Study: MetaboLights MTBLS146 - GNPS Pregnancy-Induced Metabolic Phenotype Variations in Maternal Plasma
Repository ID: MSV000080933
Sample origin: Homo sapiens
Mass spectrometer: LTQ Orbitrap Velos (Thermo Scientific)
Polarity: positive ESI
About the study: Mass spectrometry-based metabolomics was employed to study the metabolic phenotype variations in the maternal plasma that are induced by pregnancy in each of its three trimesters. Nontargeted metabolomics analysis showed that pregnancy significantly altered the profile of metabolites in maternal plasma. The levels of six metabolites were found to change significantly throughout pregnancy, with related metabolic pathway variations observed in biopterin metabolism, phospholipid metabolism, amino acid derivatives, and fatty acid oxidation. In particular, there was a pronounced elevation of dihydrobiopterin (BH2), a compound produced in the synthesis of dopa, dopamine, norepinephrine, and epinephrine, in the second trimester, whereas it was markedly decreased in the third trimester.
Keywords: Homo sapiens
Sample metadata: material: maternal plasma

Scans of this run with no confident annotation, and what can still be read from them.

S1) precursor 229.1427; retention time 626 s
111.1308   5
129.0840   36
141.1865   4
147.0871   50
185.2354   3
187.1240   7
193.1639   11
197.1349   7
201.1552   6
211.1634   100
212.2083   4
Tentative composition C12H21O4+. This scan alone may not settle the call. Some main peaks are unassigned, so the spectrum may be mixed.

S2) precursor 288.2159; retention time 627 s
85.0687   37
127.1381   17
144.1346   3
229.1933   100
Composition C15H30NO4+; not identified further. This scan alone may not settle the call. Some main peaks are unassigned, so the spectrum may be mixed.

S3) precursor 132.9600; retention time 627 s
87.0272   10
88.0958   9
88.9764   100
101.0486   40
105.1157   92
Reads as inorganic or metal-containing ion. This scan alone may not settle the call. Estimated probability 0.78.

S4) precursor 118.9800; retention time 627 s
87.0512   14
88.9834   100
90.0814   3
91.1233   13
Reads as inorganic or metal-containing ion. This scan alone may not settle the call. Estimated probability 0.78.

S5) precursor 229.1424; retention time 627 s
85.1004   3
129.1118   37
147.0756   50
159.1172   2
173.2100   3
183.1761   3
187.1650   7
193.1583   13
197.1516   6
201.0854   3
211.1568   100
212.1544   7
Tentative composition C12H21O4+. This scan alone may not settle the call. Some main peaks are unassigned, so the spectrum may be mixed.

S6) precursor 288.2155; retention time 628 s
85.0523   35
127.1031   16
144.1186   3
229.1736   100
Tentative composition C15H30NO4+. This scan alone may not settle the call. Some main peaks are unassigned, so the spectrum may be mixed.

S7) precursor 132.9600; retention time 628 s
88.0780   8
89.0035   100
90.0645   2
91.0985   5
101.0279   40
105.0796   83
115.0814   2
Reads as inorganic or metal-containing ion. This scan alone may not settle the call. Estimated probability 0.78.

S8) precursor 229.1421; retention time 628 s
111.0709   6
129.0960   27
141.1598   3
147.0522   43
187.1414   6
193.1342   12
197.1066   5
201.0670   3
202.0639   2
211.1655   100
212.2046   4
Tentative composition C12H21O4+. This scan alone may not settle the call. Some main peaks are unassigned, so the spectrum may be mixed.

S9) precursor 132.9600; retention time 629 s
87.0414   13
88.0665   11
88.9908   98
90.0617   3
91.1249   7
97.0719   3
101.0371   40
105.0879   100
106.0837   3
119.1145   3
Reads as inorganic or metal-containing ion. This scan alone may not settle the call. Estimated probability 0.78.

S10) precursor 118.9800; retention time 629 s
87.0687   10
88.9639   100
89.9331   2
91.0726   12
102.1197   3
Reads as inorganic or metal-containing ion. This scan alone may not settle the call. Estimated probability 0.78.

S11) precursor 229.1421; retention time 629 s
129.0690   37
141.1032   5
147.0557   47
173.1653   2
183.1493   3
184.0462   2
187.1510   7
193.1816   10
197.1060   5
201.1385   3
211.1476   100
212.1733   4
Composition C12H21O4+; not identified further. This scan alone may not settle the call. Some main peaks are unassigned, so the spectrum may be mixed.

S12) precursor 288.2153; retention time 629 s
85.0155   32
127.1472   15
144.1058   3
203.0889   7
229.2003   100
Tentative composition C15H30NO4+. This scan alone may not settle the call. Some main peaks are unassigned, so the spectrum may be mixed.

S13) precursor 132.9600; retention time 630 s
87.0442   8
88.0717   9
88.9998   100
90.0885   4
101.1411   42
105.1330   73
Reads as inorganic or metal-containing ion. This scan alone may not settle the call. Estimated probability 0.78.

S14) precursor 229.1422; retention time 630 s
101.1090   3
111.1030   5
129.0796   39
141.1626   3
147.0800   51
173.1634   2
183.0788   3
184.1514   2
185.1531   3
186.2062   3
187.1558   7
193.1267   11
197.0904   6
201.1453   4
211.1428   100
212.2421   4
Tentative composition C12H21O4+. This scan alone may not settle the call. Some main peaks are unassigned, so the spectrum may be mixed.

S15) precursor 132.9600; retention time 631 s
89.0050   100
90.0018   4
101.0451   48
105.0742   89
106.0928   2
Reads as inorganic or metal-containing ion. This scan alone may not settle the call. Estimated probability 0.78.

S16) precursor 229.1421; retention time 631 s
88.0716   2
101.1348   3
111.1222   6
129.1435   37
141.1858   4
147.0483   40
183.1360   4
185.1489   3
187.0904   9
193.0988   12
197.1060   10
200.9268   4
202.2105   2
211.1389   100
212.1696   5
Tentative composition C12H21O4+. This scan alone may not settle the call. Some main peaks are unassigned, so the spectrum may be mixed.

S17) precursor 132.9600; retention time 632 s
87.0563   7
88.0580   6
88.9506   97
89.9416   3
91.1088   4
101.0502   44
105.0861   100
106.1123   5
Reads as inorganic or metal-containing ion. This scan alone may not settle the call. Estimated probability 0.78.

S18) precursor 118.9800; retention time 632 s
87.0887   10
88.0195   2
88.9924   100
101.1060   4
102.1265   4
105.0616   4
Reads as inorganic or metal-containing ion. This scan alone may not settle the call. Estimated probability 0.78.

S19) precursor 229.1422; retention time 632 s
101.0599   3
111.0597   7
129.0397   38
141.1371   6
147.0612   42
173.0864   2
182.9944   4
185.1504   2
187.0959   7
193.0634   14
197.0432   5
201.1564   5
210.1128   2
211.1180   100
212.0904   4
Tentative composition C12H21O4+. This scan alone may not settle the call. Some main peaks are unassigned, so the spectrum may be mixed.

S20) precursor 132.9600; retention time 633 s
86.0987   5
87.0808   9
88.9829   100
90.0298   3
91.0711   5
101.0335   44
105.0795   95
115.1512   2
Reads as inorganic or metal-containing ion. This scan alone may not settle the call. Estimated probability 0.78.

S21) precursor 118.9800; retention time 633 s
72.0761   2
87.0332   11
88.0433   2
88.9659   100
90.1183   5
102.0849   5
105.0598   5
Reads as inorganic or metal-containing ion. This scan alone may not settle the call. Estimated probability 0.78.

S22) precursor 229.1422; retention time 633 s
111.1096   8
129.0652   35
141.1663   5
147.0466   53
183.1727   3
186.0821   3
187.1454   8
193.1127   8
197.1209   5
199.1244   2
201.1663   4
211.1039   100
Tentative composition C12H21O4+. This scan alone may not settle the call. Some main peaks are unassigned, so the spectrum may be mixed.
